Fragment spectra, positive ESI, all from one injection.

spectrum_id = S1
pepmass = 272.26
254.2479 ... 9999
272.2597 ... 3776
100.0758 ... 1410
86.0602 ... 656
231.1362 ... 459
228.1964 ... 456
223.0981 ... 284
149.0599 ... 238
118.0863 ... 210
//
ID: Low-mass fragments fit 100.0758 C5H10NO+, 86.0602 C4H8NO+. Retention 9.0 min.

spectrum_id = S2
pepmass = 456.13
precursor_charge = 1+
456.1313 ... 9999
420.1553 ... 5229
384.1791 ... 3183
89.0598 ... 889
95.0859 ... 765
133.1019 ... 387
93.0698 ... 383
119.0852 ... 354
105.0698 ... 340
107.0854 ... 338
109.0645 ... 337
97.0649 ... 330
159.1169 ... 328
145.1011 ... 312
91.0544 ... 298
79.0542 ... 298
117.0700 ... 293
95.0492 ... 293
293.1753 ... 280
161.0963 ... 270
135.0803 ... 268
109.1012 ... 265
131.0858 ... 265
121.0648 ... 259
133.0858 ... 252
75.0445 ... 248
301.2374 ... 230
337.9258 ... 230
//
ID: Low-mass fragments fit 159.1169 C12H15+, 145.1011 C11H13+, 135.0803 C9H11O+, 133.1019 C10H13+, 131.0858 C10H11+, 119.0852 C9H11+, 117.0700 C9H9+, 109.1012 C8H13+, 107.0854 C8H11+, 105.0698 C8H9+, 97.0649 C6H9O+, 95.0859 C7H11+, 95.0492 C6H7O+, 93.0698 C7H9+, 91.0544 C7H7+, 89.0598 C4H9O2+, 79.0542 C6H7+. Often a marker: 89.0598 (polyethylene glycol unit); isomers are possible. Retention 8.8 min.

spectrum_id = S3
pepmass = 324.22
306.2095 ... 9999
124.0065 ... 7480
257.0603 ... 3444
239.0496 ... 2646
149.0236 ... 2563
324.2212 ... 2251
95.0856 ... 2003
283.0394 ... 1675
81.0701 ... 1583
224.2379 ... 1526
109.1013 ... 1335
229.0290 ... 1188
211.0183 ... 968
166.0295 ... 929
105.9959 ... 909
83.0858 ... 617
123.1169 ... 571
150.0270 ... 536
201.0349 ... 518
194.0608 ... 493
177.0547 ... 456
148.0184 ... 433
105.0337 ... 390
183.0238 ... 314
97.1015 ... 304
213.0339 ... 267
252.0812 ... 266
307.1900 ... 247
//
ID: Probably not a sample metabolite as such: calcium adduct ion, CaC15H32N4O+. Confidence 0.54. Retention 8.9 min.

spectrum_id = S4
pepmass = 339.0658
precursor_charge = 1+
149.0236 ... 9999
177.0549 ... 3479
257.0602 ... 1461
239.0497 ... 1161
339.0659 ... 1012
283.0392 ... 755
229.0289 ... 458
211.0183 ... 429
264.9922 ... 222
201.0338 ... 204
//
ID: Probably not a sample metabolite as such: calcium adduct ion, CaC16H15N2O4+. Confidence 0.51. Retention 9.1 min.

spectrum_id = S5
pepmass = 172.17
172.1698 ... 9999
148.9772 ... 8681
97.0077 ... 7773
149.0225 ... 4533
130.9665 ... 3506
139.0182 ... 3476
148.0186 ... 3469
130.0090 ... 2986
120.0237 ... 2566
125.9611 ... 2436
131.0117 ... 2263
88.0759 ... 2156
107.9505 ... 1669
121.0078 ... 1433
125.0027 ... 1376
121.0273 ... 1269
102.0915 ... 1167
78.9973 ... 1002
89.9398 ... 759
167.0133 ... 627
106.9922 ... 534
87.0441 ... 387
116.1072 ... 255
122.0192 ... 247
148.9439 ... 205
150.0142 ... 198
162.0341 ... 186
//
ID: Low-mass fragments fit 102.0915 C5H12NO+, 88.0759 C4H10NO+. Retention 9.0 min.

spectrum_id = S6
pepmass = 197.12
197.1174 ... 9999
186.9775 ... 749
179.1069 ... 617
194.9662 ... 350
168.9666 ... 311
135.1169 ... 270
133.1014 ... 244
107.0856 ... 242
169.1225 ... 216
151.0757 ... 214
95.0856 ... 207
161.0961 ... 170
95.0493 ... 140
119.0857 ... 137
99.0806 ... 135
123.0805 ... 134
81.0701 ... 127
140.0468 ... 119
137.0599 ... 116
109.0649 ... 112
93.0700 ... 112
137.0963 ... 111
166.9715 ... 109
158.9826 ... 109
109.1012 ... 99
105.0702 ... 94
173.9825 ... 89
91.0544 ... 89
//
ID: No annotation. Retention 9.0 min.

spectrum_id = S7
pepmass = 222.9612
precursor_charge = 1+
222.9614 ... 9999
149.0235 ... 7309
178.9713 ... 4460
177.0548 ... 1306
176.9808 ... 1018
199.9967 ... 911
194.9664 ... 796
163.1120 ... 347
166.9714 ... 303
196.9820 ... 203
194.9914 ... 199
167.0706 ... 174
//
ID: Likely inorganic or metal-containing ion. A better scan would help confirm this. Confidence 0.78. Retention 8.9 min.

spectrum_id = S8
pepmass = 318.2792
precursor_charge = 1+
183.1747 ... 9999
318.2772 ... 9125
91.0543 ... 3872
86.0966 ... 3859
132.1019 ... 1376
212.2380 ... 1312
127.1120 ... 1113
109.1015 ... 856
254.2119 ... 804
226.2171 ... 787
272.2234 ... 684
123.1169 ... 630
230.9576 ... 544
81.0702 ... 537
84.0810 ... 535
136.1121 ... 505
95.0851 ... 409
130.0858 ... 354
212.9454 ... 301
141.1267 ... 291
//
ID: Low-mass fragments fit 136.1121 C9H14N+, 127.1120 C8H15O+, 123.1169 C9H15+, 109.1015 C8H13+, 91.0543 C7H7+, 86.0966 C5H12N+, 84.0810 C5H10N+, 81.0702 C6H9+. Often a marker: 91.0543 (benzyl or tropylium), 86.0966 (leucine or isoleucine immonium); isomers are possible. Retention 8.9 min.

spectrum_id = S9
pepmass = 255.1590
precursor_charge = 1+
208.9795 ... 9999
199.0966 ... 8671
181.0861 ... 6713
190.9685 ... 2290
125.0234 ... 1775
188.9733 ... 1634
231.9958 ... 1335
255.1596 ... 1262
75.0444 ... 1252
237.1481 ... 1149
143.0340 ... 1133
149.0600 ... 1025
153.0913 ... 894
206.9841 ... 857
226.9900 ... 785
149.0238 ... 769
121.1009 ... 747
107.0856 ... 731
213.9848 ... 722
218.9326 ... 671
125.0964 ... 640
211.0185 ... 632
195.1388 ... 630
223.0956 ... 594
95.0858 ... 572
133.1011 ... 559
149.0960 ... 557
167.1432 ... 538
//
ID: Low-mass fragments fit 167.1432 C11H19O+, 133.1011 C10H13+, 125.0964 C8H13O+, 125.0234 C6H5O3+, 121.1009 C9H13+, 107.0856 C8H11+, 95.0858 C7H11+, 75.0444 C3H7O2+. Retention 9.0 min.

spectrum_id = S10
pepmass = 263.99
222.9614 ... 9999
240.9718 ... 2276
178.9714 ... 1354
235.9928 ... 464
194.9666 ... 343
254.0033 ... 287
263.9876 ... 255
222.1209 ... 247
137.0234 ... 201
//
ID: Likely inorganic or metal-containing ion. Confidence 0.80. Retention 8.9 min.

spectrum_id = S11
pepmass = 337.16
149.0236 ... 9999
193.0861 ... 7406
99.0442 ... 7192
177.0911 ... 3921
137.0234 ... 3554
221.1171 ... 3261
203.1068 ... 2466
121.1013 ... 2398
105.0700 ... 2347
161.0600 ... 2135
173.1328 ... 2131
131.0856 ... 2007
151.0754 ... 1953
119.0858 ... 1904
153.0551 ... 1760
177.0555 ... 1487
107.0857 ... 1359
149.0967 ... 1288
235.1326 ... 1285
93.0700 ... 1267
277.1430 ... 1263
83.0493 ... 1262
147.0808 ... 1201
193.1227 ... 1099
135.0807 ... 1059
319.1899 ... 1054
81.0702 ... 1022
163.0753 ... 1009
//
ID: Low-mass fragments fit 173.1328 C13H17+, 153.0551 C8H9O3+, 149.0967 C10H13O+, 135.0807 C9H11O+, 131.0856 C10H11+, 121.1013 C9H13+, 119.0858 C9H11+, 107.0857 C8H11+, 105.0700 C8H9+, 99.0442 C5H7O2+, 93.0700 C7H9+, 83.0493 C5H7O+, 81.0702 C6H9+. Retention 8.9 min.

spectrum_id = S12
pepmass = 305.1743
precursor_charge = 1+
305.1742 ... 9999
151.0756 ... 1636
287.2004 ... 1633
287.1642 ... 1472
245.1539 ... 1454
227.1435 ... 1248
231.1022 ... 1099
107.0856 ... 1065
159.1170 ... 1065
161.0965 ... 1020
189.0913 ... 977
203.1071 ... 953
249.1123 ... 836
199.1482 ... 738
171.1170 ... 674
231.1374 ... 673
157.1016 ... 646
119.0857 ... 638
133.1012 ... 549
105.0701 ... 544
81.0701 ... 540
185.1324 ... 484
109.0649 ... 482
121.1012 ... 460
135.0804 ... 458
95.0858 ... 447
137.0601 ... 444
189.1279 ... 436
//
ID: Low-mass fragments fit 171.1170 C13H15+, 159.1170 C12H15+, 157.1016 C12H13+, 137.0601 C8H9O2+, 135.0804 C9H11O+, 133.1012 C10H13+, 121.1012 C9H13+, 119.0857 C9H11+, 109.0649 C7H9O+, 107.0856 C8H11+, 105.0701 C8H9+, 95.0858 C7H11+, 81.0701 C6H9+. Retention 8.9 min.

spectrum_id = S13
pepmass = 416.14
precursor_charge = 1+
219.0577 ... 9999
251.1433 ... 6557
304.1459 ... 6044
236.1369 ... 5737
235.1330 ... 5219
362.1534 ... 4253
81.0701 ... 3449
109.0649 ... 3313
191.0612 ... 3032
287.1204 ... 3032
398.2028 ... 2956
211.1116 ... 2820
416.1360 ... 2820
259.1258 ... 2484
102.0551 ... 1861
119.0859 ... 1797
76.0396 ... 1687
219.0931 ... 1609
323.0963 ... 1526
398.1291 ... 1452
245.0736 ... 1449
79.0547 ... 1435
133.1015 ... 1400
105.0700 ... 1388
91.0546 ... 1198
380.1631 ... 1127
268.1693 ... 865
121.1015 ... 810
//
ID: Low-mass fragments fit 133.1015 C10H13+, 121.1015 C9H13+, 119.0859 C9H11+, 109.0649 C7H9O+, 105.0700 C8H9+, 102.0551 C4H8NO2+, 91.0546 C7H7+, 81.0701 C6H9+, 79.0547 C6H7+, 76.0396 C2H6NO2+. Retention 8.8 min.

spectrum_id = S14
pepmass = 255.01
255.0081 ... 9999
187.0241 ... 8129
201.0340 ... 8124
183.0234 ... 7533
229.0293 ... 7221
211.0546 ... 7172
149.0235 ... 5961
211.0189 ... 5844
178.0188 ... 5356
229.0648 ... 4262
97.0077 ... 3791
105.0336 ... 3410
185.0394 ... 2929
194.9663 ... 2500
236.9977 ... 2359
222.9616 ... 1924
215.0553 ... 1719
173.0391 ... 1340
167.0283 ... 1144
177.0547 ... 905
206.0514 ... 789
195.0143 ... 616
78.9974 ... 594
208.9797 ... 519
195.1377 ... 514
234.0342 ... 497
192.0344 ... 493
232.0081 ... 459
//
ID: Probably not a sample metabolite as such: calcium adduct ion, CaC14H8ONa+. Confidence 0.54. Retention 8.9 min.

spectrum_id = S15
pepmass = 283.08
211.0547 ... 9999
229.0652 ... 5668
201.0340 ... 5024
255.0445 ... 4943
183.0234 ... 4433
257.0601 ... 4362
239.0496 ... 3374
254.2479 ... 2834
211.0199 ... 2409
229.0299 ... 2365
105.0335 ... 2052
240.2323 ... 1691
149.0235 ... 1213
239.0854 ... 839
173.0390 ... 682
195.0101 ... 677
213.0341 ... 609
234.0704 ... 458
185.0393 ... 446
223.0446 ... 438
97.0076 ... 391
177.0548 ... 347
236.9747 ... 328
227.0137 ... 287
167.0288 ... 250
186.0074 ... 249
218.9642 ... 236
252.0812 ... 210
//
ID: No annotation. Retention 9.0 min.

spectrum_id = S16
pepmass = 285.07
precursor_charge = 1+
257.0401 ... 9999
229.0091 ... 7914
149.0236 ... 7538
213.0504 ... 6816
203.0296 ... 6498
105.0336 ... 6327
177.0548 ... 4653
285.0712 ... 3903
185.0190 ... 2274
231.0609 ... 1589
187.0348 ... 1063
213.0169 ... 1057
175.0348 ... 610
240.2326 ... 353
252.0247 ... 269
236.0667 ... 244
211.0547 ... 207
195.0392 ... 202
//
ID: Probably not a sample metabolite as such: calcium adduct ion, CaC9H17N4O2S+. Confidence 0.62. Retention 9.0 min.

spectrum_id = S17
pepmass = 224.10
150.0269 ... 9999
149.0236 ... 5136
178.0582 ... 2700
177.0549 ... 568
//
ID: The ion is C12H15O4+. The selected precursor is its M+1 isotope peak. Retention 9.0 min.

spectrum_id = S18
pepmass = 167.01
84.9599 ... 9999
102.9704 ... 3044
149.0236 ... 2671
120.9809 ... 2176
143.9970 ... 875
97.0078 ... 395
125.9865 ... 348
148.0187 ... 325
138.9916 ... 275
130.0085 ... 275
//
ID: Probably not a sample metabolite as such: calcium adduct ion, CaC3H8N2O2Na+. Confidence 0.86. Retention 8.9 min.

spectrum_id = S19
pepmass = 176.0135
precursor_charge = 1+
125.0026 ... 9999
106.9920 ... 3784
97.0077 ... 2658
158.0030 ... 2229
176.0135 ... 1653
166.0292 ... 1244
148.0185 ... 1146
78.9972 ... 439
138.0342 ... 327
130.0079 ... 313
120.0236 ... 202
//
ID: Unknown. Retention 8.8 min.

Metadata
Source given for the study: Pseudonitzschia
Mass spectrometer: Q-Exactive
Preparation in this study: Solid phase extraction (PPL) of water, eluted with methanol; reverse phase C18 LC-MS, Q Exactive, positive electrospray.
Sample metadata: material: coastal seawater dissolved organic matter; setting: coastal seawater site; extract: unfiltered
Study: Pseudonitzschia Metabolomes
